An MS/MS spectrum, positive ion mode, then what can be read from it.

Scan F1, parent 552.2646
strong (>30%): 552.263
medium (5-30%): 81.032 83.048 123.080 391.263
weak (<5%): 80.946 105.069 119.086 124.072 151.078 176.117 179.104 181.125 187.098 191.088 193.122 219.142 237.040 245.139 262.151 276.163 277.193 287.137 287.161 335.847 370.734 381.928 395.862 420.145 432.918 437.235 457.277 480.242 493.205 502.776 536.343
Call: No confident match or formula. Eluted at 10.4 min.

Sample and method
Organism or sample type: Mus musculus
Mass spectrometer: 6545 Q-TOF LC/MS
This injection: latitude and longitude as deposited: 40.00 N, 83.02 W; health: ARDS; material: bronchoalveolar lavage fluid; treatment: ARDS, sham treatment; extract: chloroform-methanol-water (1:3:1)
Project: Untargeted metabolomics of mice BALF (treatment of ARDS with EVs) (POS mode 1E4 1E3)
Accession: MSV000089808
